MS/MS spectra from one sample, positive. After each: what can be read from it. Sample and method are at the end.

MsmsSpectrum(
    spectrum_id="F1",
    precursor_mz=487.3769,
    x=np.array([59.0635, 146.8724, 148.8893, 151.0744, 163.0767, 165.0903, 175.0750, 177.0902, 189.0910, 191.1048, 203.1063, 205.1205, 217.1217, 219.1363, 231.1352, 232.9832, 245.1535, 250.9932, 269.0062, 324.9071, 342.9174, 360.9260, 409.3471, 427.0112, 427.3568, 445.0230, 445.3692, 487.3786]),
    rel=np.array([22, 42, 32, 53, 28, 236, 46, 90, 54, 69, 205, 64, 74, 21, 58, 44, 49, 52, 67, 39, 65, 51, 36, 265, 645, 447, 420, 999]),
    ion=["", "", "", "", "", "C10H13O2+", "C11H11O2+", "C11H13O2+", "C12H13O2+", "", "C13H15O2+", "", "C14H17O2+", "", "", "", "C16H21O2+", "", "", "", "", "", "C29H45O+ (C2H6O3 lost)", "", "C29H47O2+ (C2H4O2 lost)", "", "C29H49O3+ (C2H2O lost)", "C31H51O4+ (precursor)"]
)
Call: Ion formula probably C31H51O4+. Class: Prenol lipids. Observed at 4.8 min.

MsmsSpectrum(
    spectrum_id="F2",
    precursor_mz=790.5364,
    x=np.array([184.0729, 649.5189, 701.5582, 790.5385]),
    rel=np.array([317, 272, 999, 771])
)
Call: Ion formula probably C45H77NO8P+. Observed at 5.3 min.

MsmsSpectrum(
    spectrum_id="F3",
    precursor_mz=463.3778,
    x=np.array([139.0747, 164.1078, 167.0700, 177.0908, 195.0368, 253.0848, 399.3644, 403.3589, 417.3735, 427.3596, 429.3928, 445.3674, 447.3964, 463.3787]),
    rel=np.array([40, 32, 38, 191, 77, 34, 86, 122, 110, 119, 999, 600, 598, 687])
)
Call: Ion formula probably C29H51O4+. Observed at 5.0 min.

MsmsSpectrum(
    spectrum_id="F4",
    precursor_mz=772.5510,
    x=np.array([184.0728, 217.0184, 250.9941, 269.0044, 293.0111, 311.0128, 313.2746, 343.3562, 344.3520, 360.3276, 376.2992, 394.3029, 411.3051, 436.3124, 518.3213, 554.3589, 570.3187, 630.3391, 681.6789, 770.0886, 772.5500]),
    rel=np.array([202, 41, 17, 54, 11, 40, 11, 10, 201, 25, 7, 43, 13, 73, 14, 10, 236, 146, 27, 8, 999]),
    ion=["C5H15NO4P+", "", "C7H8O8P+", "C7H10O9P+", "", "", "C19H37O3+", "C22H47O2+", "C21H46NO2+", "C24H42NO+", "", "", "C31H39+", "C26H45O3P+•", "", "C30H53NO6P+", "", "", "", "", "C42H79NO9P+ (precursor)"]
)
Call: Ion formula probably C42H79NO9P+. A better scan would help confirm this. Observed at 4.6 min.

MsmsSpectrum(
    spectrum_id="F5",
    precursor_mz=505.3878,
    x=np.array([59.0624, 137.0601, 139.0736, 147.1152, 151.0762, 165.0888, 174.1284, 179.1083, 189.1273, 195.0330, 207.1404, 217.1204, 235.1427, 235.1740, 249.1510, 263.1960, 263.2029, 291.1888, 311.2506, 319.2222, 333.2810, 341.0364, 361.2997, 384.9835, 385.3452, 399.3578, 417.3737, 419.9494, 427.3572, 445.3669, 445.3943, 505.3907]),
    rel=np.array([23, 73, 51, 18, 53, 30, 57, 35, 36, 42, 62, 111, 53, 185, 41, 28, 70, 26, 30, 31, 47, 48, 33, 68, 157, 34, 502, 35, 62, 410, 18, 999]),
    ion=["", "C8H9O2+", "", "", "C9H11O2+", "", "", "", "C13H17O+", "", "", "", "", "", "", "", "", "", "", "", "", "", "", "", "C27H45O+ (C4H8O4 lost)", "", "C28H49O2+ (C3H4O3 lost)", "", "C29H47O2+ (C2H6O3 lost)", "C29H49O3+ (C2H4O2 lost)", "", "C31H53O5+ (precursor)"]
)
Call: Ion C31H53O5+, likely [M+H]+ of C31H52O5; structure open. Observed at 4.7 min.
Structure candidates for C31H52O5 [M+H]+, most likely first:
40% 3-(Acetyloxy)-5-hydroxycholestan-6-yl acetate #, CC(=O)OC1CCC2(C)C3CCC4(C)C(C(C)CCCC(C)C)CCC4C3CC(OC(C)=O)C2(O)C1
5% CC(=O)OC1CCC2(C)C3CCC4(C)C(C(C)CCCC(C)C)CCC4C3CCC2(OC(C)=O)C1O
55% other

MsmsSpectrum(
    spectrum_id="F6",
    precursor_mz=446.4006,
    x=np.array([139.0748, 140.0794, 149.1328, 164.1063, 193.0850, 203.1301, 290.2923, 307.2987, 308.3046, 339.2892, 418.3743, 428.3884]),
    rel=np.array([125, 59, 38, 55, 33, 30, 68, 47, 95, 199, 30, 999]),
    ion=["C8H11O2+", "", "", "C10H14NO+", "", "", "", "C21H39O+ (C8H13NO lost)", "", "", "", "C29H50NO+ (H2O lost)"]
)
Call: Ion formula probably C29H52NO2+. A better scan would help confirm this. Observed at 5.0 min.

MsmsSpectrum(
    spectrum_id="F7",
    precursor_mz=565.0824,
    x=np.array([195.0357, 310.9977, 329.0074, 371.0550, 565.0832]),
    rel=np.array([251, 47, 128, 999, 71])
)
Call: Tentative formulas, best first: C16H27N2O16P2+, score 0.08. Observed at 4.8 min.

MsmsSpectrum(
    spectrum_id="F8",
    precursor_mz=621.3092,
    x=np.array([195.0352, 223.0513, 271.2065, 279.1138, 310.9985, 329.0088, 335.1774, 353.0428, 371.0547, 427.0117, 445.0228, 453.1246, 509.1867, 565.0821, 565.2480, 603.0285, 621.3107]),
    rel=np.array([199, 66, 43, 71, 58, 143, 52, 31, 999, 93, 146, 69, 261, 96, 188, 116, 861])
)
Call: Ion formula probably C33H51O7P2+. A better scan would help confirm this. Observed at 4.8 min.

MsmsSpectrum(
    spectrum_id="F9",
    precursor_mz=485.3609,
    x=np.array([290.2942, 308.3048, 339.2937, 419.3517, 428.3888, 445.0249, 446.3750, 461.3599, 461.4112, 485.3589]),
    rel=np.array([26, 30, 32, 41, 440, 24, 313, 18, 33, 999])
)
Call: Ion formula probably C29H50NaO4+. This ion alone may not settle the call. Observed at 5.1 min.

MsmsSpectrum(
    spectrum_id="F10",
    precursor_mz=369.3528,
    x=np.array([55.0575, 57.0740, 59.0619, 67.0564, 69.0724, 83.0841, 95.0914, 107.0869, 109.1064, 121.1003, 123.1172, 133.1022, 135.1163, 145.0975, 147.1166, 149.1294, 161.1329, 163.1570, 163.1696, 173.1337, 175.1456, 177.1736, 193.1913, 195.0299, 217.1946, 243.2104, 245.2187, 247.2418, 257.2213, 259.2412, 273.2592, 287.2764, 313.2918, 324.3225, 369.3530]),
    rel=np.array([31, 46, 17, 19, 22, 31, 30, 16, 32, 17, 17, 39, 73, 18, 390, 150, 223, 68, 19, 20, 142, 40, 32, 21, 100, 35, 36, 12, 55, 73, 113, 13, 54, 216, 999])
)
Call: Composition C27H45+; not identified further. Observed at 4.7 min.

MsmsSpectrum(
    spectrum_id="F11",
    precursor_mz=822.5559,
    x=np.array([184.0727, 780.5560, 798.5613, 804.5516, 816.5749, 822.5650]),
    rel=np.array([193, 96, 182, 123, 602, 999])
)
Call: Ion formula probably C44H80NNaO9P+. The selected precursor is its M+2 isotope peak. Observed at 4.7 min.

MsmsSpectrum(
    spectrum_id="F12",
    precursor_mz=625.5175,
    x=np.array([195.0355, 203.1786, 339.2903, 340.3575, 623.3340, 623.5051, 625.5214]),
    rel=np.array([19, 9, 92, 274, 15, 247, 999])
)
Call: Ion formula probably C41H69O4+. A better scan would help confirm this. Observed at 5.4 min.

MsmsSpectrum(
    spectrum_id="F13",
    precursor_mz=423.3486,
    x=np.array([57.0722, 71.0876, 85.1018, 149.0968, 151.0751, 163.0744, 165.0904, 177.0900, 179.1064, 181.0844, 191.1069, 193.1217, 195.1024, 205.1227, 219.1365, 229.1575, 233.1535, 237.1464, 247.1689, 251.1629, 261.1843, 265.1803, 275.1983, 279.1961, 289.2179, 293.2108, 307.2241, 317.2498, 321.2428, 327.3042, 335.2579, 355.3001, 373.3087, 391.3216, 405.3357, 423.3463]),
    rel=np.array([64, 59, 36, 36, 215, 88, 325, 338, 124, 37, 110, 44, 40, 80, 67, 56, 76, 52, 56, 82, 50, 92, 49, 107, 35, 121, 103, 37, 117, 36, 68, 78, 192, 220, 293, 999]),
    ion=["", "", "C6H13+", "C10H13O+", "C9H11O2+", "C10H11O2+", "C10H13O2+", "", "C11H15O2+", "", "C12H15O2+", "C12H17O2+", "C11H15O3+", "C13H17O2+", "", "", "", "", "", "C15H23O3+ (C11H24O lost)", "", "C16H25O3+ (C10H22O lost)", "", "C17H27O3+ (C9H20O lost)", "", "C18H29O3+ (C8H18O lost)", "", "", "C20H33O3+ (C6H14O lost)", "C24H39+ (C2H8O4 lost)", "C21H35O3+ (C5H12O lost)", "C25H39O+ (CH8O3 lost)", "C25H41O2+ (CH6O2 lost)", "C25H43O3+ (CH4O lost)", "C26H45O3+ (H2O lost)", "C26H47O4+ (precursor)"]
)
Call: Ion formula probably C26H47O4+. Observed at 5.0 min.

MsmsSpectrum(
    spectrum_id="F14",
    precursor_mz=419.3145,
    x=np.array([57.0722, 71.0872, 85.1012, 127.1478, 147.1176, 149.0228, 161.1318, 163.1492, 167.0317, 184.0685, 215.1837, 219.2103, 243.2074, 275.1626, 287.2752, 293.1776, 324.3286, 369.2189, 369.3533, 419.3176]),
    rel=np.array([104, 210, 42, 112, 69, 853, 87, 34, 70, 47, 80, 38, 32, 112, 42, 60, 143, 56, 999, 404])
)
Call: Composition C26H43O4+; not identified further. Observed at 4.7 min.

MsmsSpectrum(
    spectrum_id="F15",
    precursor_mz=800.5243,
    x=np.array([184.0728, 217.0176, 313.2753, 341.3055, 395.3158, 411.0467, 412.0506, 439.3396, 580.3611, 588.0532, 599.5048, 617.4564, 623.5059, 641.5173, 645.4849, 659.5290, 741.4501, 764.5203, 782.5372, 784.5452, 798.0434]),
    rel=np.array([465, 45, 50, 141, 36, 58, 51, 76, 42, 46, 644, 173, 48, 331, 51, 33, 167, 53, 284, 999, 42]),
    ion=["C5H15NO4P+", "", "C19H37O3+", "C21H41O3+", "", "", "", "C26H47O5+", "", "", "C39H67O4+", "", "", "", "", "", "C43H66O8P+ (C3H9N lost)", "", "", "", ""]
)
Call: Ion formula probably C46H75NO8P+. Observed at 5.3 min.

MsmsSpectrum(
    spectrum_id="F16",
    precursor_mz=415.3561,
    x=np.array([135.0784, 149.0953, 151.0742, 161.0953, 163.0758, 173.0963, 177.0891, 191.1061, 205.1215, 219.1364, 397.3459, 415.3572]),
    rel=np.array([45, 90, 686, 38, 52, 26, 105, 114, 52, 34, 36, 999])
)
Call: Ion formula probably C28H47O2+. A better scan would help confirm this. Observed at 4.9 min.

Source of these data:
Species: Rattus norvegicus
Preparation in this study: Lipid extraction from supraspinatus muscle.
Health: rotator cuff tear
Time: 0 days after surgery
Material: supraspinatus muscle
Setting: right shoulder
Data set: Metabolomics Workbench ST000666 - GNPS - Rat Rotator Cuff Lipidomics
